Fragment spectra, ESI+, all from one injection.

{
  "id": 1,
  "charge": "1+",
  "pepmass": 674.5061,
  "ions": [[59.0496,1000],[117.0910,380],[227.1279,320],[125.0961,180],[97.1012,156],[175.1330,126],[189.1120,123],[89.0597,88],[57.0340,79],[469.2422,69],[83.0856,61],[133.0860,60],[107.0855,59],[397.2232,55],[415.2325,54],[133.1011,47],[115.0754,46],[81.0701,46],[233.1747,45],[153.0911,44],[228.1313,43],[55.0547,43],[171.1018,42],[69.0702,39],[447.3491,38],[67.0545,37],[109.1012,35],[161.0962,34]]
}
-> Likely PPG (11), CC(O)COC(C)COC(C)COC(C)COC(C)COC(C)COC(C)COC(C)COC(C)COC(C)COC(C)CO (C33H68O12, [M+NH4]+). Likely class: Organooxygen compounds. Observed at 3.7 min.
Peak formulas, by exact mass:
- 233.1747: C12H25O4+
- 227.1279: C12H19O4+
- 189.1120: C9H17O4+
- 175.1330: C9H19O3+
- 171.1018: C9H15O3+
- 153.0911: C9H13O2+
- 133.1011: C10H13+
- 133.0860: C6H13O3+
- 117.0910: C6H13O2+
- 115.0754: C6H11O2+
- 107.0855: C8H11+
- 97.1012: C7H13+
- 89.0597: C4H9O2+ (piece *COC(C)CO)
- 83.0856: C6H11+
- 81.0701: C6H9+
- 59.0496: C3H7O+
- 57.0340: C3H5O+
- 55.0547: C4H7+
Chance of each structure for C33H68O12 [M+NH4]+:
- 0.88 PPG (11), CC(O)COC(C)COC(C)COC(C)COC(C)COC(C)COC(C)COC(C)COC(C)COC(C)COC(C)CO
- 0.12 something else

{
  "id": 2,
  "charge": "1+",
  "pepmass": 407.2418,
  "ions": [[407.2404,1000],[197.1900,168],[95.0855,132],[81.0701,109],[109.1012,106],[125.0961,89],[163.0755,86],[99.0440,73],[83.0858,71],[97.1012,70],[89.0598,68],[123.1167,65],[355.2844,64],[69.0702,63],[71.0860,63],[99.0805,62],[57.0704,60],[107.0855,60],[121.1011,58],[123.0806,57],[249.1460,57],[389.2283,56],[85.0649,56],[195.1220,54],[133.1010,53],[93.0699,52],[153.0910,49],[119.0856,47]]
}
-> Best ion formula, uncertain: C21H36NaO6+. Observed at 3.7 min.
Peak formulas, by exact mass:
- 407.2404: precursor
- 389.2283: C21H34NaO5+ loss of H2O
- 249.1460: C13H22NaO3+
- 197.1900: C13H25O+
- 195.1220: C8H19O5+
- 163.0755: C10H11O2+
- 153.0910: C9H13O2+
- 133.1010: C10H13+
- 123.1167: C9H15+
- 121.1011: C9H13+
- 119.0856: C9H11+
- 109.1012: C8H13+
- 107.0855: C8H11+
- 99.0805: C6H11O+
- 99.0440: C5H7O2+
- 97.1012: C7H13+
- 95.0855: C7H11+
- 93.0699: C7H9+
- 85.0649: C5H9O+
- 83.0858: C6H11+
- 81.0701: C6H9+
- 71.0860: C5H11+
- 69.0702: C5H9+
- 57.0704: C4H9+

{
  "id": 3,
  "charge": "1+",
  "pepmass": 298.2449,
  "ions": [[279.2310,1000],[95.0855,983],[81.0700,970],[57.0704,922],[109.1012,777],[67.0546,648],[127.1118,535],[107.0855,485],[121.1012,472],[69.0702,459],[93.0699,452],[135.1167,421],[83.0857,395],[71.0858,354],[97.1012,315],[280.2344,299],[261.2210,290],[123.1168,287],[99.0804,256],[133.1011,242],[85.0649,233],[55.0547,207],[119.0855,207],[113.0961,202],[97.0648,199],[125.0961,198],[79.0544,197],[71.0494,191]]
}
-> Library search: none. Formula: undetermined. By mass alone: 97.1012 C7H13+, 95.0855 C7H11+, 93.0699 C7H9+, 83.0857 C6H11+, 81.0700 C6H9+, 79.0544 C6H7+, 71.0858 C5H11+, 71.0494 C4H7O+, 69.0702 C5H9+, 67.0546 C5H7+, 57.0704 C4H9+, 55.0547 C4H7+. Observed at 3.7 min.

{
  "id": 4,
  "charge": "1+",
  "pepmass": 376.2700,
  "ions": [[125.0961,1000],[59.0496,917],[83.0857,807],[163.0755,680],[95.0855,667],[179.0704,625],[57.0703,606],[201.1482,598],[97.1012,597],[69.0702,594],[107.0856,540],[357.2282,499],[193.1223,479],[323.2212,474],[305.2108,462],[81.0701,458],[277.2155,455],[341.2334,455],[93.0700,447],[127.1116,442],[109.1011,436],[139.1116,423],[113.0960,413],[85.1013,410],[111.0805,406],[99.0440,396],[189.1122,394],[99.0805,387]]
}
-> Likely formula C19H34O6 ([M+NH4]+, ion C19H38NO6+). Observed at 3.7 min.
Peak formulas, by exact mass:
- 341.2334: C19H33O5+ loss of H2O + NH3
- 323.2212: C19H31O4+ loss of 2 H2O + NH3
- 305.2108: C19H29O3+ loss of H9NO3
- 277.2155: C18H29O2+ loss of CH9NO4
- 201.1482: C11H21O3+
- 193.1223: C12H17O2+
- 189.1122: C9H17O4+
- 179.0704: C10H11O3+
- 163.0755: C10H11O2+
- 139.1116: C9H15O+
- 127.1116: C8H15O+
- 113.0960: C7H13O+
- 111.0805: C7H11O+
- 109.1011: C8H13+
- 107.0856: C8H11+
- 99.0805: C6H11O+
- 99.0440: C5H7O2+
- 97.1012: C7H13+
- 95.0855: C7H11+
- 93.0700: C7H9+
- 85.1013: C6H13+
- 83.0857: C6H11+
- 81.0701: C6H9+
- 69.0702: C5H9+
- 59.0496: C3H7O+
- 57.0703: C4H9+

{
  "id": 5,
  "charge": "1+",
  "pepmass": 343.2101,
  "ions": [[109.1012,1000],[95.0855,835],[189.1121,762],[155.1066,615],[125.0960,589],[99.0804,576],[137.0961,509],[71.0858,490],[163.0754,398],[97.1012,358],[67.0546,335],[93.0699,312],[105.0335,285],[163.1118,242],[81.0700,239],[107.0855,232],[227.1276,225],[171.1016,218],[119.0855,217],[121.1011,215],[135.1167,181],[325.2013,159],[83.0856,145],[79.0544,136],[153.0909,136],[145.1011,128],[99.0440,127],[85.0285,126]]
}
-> Likely formula C18H30O6 ([M+H]+, ion C18H31O6+). Observed at 3.7 min.
Peak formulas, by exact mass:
- 325.2013: C18H29O5+ loss of H2O
- 227.1276: C12H19O4+
- 189.1121: C9H17O4+
- 171.1016: C9H15O3+
- 163.1118: C11H15O+
- 163.0754: C10H11O2+
- 155.1066: C9H15O2+
- 153.0909: C9H13O2+
- 145.1011: C11H13+
- 137.0961: C9H13O+
- 135.1167: C10H15+
- 121.1011: C9H13+
- 119.0855: C9H11+
- 109.1012: C8H13+
- 107.0855: C8H11+
- 105.0335: C7H5O+
- 99.0804: C6H11O+
- 99.0440: C5H7O2+
- 97.1012: C7H13+
- 95.0855: C7H11+
- 93.0699: C7H9+
- 85.0285: C4H5O2+
- 83.0856: C6H11+
- 81.0700: C6H9+
- 79.0544: C6H7+
- 71.0858: C5H11+
- 67.0546: C5H7+

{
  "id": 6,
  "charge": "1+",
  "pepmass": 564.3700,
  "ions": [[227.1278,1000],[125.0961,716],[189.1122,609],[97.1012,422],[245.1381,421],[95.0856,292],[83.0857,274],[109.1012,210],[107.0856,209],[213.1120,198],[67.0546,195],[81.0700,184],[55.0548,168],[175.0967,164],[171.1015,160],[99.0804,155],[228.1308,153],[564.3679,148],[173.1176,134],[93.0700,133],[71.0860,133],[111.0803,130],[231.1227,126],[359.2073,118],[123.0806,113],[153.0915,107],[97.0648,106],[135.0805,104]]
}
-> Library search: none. Formula candidates: C35H50NO5+ (score 0.17, explains 96%). By mass alone: 109.1012 C8H13+, 107.0856 C8H11+, 97.1012 C7H13+, 95.0856 C7H11+, 93.0700 C7H9+, 83.0857 C6H11+, 81.0700 C6H9+, 71.0860 C5H11+, 67.0546 C5H7+, 55.0548 C4H7+. Observed at 3.7 min.

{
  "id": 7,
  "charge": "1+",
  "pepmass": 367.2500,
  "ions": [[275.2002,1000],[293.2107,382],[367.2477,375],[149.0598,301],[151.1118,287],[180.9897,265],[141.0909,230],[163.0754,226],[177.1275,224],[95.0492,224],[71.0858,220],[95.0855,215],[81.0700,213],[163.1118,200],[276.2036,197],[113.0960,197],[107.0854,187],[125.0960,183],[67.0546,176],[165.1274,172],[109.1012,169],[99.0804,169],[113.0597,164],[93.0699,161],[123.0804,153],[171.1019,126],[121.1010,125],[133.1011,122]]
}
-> Likely formula C21H34O5 ([M+H]+, ion C21H35O5+). Observed at 3.7 min.
Peak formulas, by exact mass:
- 367.2477: precursor
- 293.2107: C18H29O3+ loss of C3H6O2
- 275.2002: C18H27O2+ loss of C3H8O3
- 177.1275: C12H17O+
- 171.1019: C9H15O3+
- 165.1274: C11H17O+
- 163.1118: C11H15O+
- 163.0754: C10H11O2+
- 151.1118: C10H15O+
- 149.0598: C9H9O2+
- 141.0909: C8H13O2+
- 133.1011: C10H13+
- 121.1010: C9H13+
- 113.0960: C7H13O+
- 113.0597: C6H9O2+
- 109.1012: C8H13+
- 107.0854: C8H11+
- 99.0804: C6H11O+
- 95.0855: C7H11+
- 95.0492: C6H7O+
- 93.0699: C7H9+
- 81.0700: C6H9+
- 71.0858: C5H11+
- 67.0546: C5H7+

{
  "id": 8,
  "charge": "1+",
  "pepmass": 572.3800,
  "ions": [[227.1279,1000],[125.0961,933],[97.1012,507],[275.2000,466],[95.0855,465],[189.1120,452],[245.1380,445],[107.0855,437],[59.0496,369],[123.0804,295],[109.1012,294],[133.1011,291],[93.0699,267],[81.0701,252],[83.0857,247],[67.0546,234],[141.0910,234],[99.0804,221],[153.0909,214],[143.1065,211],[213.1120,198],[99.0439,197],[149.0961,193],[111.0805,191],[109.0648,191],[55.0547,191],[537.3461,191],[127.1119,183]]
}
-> Likely formula C30H50O9 ([M+NH4]+, ion C30H54NO9+). A better scan would help confirm this. Observed at 3.7 min.
Peak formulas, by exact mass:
- 275.2000: C18H27O2+
- 245.1380: C12H21O5+
- 227.1279: C12H19O4+
- 213.1120: C11H17O4+
- 189.1120: C9H17O4+
- 153.0909: C9H13O2+
- 149.0961: C10H13O+
- 143.1065: C8H15O2+
- 141.0910: C8H13O2+
- 133.1011: C10H13+
- 127.1119: C8H15O+
- 111.0805: C7H11O+
- 109.1012: C8H13+
- 109.0648: C7H9O+
- 107.0855: C8H11+
- 99.0804: C6H11O+
- 99.0439: C5H7O2+
- 97.1012: C7H13+
- 95.0855: C7H11+
- 93.0699: C7H9+
- 83.0857: C6H11+
- 81.0701: C6H9+
- 67.0546: C5H7+
- 59.0496: C3H7O+
- 55.0547: C4H7+

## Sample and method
Organism: Homo sapiens
Instrument: Q Exactive
Extract: ethanol-water (9:1)
Method: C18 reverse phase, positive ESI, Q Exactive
Time: day 3
Material: arm skin swab
Accession: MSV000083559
